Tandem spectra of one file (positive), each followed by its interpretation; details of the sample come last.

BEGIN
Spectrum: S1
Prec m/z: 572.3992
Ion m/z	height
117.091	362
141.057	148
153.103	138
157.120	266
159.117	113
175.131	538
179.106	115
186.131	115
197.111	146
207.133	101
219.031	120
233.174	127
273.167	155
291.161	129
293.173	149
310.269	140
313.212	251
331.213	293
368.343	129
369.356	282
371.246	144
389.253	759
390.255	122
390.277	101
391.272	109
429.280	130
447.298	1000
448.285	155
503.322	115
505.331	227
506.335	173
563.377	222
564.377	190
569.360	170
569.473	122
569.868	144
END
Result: Low-mass fragments fit 159.117 C12H15+, 153.103 C8H13N2O+. RT = 7.5 min

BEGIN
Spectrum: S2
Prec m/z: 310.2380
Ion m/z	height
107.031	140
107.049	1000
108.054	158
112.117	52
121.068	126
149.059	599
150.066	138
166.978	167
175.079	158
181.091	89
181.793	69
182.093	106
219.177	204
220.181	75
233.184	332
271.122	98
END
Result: Ion formula probably C18H32NO3+. Confidence 0.73. RT = 6.6 min.
Peaks:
m/z 107.049 C7H7O+
m/z 149.059 C9H9O2+

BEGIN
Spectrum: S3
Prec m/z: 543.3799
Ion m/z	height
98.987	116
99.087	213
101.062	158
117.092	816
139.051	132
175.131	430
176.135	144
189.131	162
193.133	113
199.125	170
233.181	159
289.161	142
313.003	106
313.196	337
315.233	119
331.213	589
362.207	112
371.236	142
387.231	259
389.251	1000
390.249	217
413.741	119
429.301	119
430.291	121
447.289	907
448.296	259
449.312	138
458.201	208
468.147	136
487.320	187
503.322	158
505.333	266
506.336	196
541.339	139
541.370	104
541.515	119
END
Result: Precursor loses C4H8 to 487.320. Low-mass fragments fit 117.092 C6H13O2+. RT = 7.3 min

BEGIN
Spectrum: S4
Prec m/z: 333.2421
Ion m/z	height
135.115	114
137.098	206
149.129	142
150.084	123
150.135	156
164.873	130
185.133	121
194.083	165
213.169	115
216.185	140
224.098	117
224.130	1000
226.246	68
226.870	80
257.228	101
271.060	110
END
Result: Ion formula probably C19H34NaO3+. This ion alone may not settle the call. Much of the strong signal is not assigned to this ion. RT = 7.4 min

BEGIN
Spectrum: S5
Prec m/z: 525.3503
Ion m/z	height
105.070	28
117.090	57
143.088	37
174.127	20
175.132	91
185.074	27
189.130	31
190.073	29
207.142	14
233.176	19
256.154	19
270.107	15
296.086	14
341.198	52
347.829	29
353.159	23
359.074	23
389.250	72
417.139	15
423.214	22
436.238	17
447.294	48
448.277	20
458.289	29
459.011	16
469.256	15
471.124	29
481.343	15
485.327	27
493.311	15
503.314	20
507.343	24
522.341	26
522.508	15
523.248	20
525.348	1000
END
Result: Precursor loses H2O to 507.343. Low-mass fragments fit 105.070 C8H9+. RT = 7.1 min

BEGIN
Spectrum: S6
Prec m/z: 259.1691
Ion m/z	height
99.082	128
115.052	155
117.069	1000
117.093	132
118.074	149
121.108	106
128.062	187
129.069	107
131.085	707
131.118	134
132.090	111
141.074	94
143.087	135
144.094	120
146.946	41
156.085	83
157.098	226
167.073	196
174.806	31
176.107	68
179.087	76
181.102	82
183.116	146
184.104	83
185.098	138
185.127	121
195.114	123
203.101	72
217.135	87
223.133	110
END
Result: C17H23O2+; most likely C17H22O2 as [M+H]+. No structure assigned. Confidence 0.71. RT = 5.8 min.
Peaks:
m/z 117.069 C9H9+
m/z 129.069 C10H9+
m/z 131.085 C10H11+
m/z 143.087 C11H11+
m/z 179.087 C14H11+
m/z 181.102 C14H13+
m/z 183.116 C14H15+

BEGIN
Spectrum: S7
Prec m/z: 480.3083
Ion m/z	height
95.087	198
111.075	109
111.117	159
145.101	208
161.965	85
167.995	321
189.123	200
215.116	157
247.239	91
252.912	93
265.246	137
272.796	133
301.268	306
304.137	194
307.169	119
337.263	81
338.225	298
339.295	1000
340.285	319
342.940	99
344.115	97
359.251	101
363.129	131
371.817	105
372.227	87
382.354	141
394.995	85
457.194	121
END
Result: Ion formula probably C23H47NO7P+. RT = 6.1 min

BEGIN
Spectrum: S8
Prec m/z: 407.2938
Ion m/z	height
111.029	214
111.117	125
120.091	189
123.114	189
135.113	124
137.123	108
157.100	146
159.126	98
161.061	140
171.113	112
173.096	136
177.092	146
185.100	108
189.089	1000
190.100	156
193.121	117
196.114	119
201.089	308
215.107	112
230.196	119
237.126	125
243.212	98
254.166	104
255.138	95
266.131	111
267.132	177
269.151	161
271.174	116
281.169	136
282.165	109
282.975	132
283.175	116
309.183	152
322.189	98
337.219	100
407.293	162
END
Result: Ion formula probably C28H39O2+. Much of the strong signal is not assigned to this ion. RT = 8.2 min

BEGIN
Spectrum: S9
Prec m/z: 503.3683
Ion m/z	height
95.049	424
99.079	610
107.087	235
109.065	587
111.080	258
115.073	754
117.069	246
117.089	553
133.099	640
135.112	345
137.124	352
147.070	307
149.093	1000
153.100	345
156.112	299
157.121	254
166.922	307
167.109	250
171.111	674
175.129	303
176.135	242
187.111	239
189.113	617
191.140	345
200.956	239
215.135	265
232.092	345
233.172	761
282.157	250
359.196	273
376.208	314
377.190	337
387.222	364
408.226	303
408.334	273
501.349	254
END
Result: Low-mass fragments fit 135.112 C5H15N2O2+, 107.087 C8H11+. RT = 7.1 min

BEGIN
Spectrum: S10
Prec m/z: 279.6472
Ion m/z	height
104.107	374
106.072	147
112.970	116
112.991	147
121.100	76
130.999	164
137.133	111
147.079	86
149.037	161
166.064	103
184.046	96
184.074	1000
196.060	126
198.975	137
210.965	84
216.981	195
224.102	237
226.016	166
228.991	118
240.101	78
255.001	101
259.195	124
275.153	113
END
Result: Unassigned. RT = 5.8 min

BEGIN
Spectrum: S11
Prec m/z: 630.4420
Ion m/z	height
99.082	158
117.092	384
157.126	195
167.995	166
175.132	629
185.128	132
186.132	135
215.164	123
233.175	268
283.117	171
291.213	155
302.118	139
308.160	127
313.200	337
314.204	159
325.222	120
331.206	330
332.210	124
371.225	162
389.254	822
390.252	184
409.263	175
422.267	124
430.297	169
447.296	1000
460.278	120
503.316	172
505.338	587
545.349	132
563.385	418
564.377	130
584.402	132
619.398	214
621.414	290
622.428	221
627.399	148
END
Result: Precursor loses C2H6O to 584.402. Low-mass fragments fit 117.092 C6H13O2+, 99.082 C6H11O+. RT = 7.8 min

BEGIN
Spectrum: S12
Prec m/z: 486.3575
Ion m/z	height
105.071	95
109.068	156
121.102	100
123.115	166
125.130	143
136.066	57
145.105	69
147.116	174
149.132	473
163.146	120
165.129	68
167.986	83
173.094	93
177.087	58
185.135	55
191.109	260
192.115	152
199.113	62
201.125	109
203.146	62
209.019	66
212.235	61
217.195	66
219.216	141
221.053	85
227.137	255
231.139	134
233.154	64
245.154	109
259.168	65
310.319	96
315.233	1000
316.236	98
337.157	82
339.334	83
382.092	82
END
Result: Low-mass fragments fit 121.102 C9H13+, 105.071 C8H9+. RT = 7.8 min

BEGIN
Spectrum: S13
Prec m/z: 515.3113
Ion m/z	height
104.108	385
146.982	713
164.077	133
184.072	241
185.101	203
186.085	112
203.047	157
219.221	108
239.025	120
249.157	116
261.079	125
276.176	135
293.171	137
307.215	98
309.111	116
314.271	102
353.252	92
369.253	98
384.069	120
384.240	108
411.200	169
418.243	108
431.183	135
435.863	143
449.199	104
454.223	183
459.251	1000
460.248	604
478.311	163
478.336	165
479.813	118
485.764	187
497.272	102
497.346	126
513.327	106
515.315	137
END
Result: Precursor loses C4H8 to 459.251. Low-mass fragments fit 104.108 C5H14NO+. RT = 6.0 min

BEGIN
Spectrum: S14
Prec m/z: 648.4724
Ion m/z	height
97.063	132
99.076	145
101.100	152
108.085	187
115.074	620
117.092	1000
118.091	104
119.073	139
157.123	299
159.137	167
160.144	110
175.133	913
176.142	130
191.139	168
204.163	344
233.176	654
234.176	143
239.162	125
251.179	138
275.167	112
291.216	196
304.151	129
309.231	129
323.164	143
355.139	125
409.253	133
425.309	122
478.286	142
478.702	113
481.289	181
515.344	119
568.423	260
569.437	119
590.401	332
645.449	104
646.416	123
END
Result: Low-mass fragments fit 160.144 C7H18N3O+, 157.123 C9H17O2+, 117.092 C6H13O2+. RT = 8.1 min

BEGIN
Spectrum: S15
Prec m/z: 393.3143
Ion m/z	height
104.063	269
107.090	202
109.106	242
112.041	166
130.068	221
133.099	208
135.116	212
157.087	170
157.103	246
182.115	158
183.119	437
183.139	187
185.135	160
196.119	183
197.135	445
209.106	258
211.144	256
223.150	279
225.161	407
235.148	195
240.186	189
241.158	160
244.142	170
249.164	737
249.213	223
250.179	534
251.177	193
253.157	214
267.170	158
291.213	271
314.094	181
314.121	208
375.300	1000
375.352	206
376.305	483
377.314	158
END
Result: Ion formula probably C28H41O+. Much of the strong signal is not assigned to this ion. RT = 7.4 min

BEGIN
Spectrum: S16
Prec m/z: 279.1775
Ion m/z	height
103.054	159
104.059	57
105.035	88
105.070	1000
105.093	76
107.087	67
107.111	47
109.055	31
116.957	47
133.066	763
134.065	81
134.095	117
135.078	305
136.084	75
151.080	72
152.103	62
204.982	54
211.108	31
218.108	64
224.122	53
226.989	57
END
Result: Low-mass fragments fit 107.087 C8H11+, 105.070 C8H9+, 103.054 C8H7+. RT = 7.7 min

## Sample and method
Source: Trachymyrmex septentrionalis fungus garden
Acquired on: maXis
Extract: dichloromethane-methanol 2:1
Material: fungus garden
Latitude and longitude as deposited: 33.08 N, 81.77 W
Method: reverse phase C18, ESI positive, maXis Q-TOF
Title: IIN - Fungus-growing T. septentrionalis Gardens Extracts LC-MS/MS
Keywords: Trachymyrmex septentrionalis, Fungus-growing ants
